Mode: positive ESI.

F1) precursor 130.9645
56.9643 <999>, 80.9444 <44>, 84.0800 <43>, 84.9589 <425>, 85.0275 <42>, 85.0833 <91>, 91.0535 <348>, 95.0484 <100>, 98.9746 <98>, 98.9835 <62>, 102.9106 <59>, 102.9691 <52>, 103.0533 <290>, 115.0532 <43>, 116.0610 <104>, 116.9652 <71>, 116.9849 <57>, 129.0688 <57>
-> Likely calcium adduct ion: CaC2H3O4+. A better scan would help confirm this. (p = 0.83). It comes off at 329 s.

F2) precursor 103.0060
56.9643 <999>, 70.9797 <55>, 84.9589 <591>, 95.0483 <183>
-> Reads as inorganic or metal-containing ion. (p = 0.80). It comes off at 330 s.

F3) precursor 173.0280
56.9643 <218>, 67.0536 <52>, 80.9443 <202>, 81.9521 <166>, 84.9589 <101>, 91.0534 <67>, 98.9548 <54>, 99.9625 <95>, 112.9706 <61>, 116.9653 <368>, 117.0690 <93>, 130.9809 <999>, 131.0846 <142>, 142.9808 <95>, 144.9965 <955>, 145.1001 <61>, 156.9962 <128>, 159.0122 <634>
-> Reads as inorganic or metal-containing ion. A better scan would help confirm this. (p = 0.78). It comes off at 330 s.

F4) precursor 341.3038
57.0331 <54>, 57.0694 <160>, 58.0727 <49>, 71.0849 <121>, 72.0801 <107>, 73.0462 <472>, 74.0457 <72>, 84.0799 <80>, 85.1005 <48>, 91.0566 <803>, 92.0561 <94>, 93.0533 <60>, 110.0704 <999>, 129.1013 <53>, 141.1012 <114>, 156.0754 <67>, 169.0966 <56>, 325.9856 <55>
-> Ion formula C21H41O3+; adduct and structure open. A better scan would help confirm this. Much of the strong signal is not assigned to this ion. It comes off at 330 s.

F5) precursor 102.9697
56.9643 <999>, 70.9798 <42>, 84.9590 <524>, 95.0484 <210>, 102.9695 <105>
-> Likely calcium adduct ion: CaCH3O3+. (p = 0.91). It comes off at 330 s.

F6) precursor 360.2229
72.0801 <999> (C4H10N+), 73.0462 <278>, 73.0835 <253>, 84.0800 <544> (C5H10N+), 85.0834 <247>, 91.0566 <265>, 127.0855 <340> (C6H11N2O+), 129.1012 <442> (C6H13N2O+), 130.0853 <491> (C6H12NO2+), 131.0886 <290>, 141.1011 <305> (C7H13N2O+), 142.1045 <246>, 147.1118 <760> (C6H15N2O2+), 148.1152 <451>, 170.0994 <262>, 186.1225 <847> (C8H16N3O2+), 187.1257 <927>, 344.1989 <339>
-> Best ion formula, uncertain: C15H30N5O5+. Possibly formed in the source. (p = 0.70). It comes off at 331 s.

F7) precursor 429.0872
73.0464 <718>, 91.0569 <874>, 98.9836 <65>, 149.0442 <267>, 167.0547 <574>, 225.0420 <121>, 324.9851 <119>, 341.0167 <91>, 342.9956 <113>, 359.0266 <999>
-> Reads as siloxane background ion. (p = 0.95). It comes off at 332 s.

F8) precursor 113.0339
56.9643 <97>, 62.9285 <85>, 67.0536 <89>, 68.0125 <52> (C3H2NO+ loss of CH3NO), 70.0281 <999> (C3H4NO+ loss of HNCO), 71.0485 <46>, 95.0232 <80> (C4H3N2O+ loss of H2O), 96.0072 <614> (C4H2NO2+ loss of NH3), 113.0337 <860> (C4H5N2O2+ (precursor))
-> [M+H]+ of C4H4N2O2; best candidate, uncertain: Uracil, O=c1cc[nH]c(=O)[nH]1. (p = 0.61). It comes off at 332 s.
Candidates for C4H4N2O2 [M+H]+, with the chance of each: Uracil, O=c1cc[nH]c(=O)[nH]1 (61%); not listed (39%)

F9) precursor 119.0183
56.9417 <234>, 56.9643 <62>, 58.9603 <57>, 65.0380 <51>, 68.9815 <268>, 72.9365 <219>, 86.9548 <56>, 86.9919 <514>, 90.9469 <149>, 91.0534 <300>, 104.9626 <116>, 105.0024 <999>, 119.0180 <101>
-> Likely magnesium adduct ion: MgC2H7O4+. (p = 0.87). It comes off at 333 s.

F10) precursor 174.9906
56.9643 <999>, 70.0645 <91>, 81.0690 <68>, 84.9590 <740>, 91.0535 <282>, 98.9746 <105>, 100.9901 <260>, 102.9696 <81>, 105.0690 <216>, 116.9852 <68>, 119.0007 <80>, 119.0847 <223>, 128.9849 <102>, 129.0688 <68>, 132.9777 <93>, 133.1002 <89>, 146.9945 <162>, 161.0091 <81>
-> Neutral losses: CO to 146.9945, CH2O2 to 128.9849, C2H2O3 to 100.9901. It comes off at 333 s.

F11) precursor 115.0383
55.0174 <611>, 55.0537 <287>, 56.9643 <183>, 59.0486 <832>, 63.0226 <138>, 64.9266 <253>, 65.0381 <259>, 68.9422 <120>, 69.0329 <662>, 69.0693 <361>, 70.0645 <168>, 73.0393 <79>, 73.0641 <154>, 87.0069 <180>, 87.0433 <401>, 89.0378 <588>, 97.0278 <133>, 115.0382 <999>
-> Neutral losses: CO to 87.0433, C2H4 to 87.0069, CH2O2 to 69.0329, C2H4O2 to 55.0174. Fragments with one fitting formula: 97.0278 C5H5O2+, 87.0433 C4H7O2+, 87.0069 C3H3O3+, 73.0393 C2H5N2O+, 69.0329 C4H5O+, 65.0381 C5H5+, 63.0226 C5H3+, 59.0486 C3H7O+, 55.0537 C4H7+, 55.0174 C3H3O+. It comes off at 333 s.

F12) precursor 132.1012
55.9339 <69>, 55.9449 <55>, 69.0693 <167> (C5H9+ loss of CH5NO2), 86.0957 <999> (C5H12N+ loss of CH2O2), 117.0564 <80>, 130.0642 <72>
-> [M+H]+ of C6H13NO2; a weak lead is Isoleucine, CCC(C)C(N)C(=O)O or something close to it. (p = 0.53). It comes off at 334 s.
Candidates for C6H13NO2 [M+H]+, with the chance of each: Isoleucine, CCC(C)C(N)C(=O)O (53%); Leucine, CC(C)CC(N)C(=O)O (5%); not listed (42%)

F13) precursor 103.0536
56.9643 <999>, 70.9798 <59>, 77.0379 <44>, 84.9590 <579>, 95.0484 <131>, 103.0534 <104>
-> Best ion formula, uncertain: C8H7+. Possibly formed in the source. Much of the strong signal is not assigned to this ion. It comes off at 334 s.

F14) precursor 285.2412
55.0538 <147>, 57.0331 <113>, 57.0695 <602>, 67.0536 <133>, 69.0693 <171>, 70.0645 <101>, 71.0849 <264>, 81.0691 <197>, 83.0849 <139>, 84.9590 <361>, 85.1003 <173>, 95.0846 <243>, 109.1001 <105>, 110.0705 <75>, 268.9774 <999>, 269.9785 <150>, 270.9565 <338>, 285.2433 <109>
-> Fragments with one fitting formula: 109.1001 C8H13+, 95.0846 C7H11+, 85.1003 C6H13+, 83.0849 C6H11+, 81.0691 C6H9+, 71.0849 C5H11+, 70.0645 C4H8N+, 69.0693 C5H9+, 67.0536 C5H7+, 57.0695 C4H9+, 57.0331 C3H5O+, 55.0538 C4H7+. It comes off at 334 s.

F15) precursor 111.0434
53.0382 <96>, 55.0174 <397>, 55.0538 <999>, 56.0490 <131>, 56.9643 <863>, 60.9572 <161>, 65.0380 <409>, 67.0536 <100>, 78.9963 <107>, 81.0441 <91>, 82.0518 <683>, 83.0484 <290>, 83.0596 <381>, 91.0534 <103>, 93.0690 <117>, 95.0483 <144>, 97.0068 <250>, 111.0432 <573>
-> Ion C6H7O2+, likely [M+H]+ of C6H6O2; structure open. It comes off at 334 s.

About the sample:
Organism or sample type: Homo sapiens
Mass spectrometer: Orbitrap Fusion Lumos
Preparation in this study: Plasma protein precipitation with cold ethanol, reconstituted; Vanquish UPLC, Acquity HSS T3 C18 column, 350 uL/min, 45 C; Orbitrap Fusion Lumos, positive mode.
Method: C18 HSS T3, positive mode
Group: suite 3 material A
Material: plasma (NIST RM 8231 suite)
Extract: cold ethanol protein precipitation
Dataset: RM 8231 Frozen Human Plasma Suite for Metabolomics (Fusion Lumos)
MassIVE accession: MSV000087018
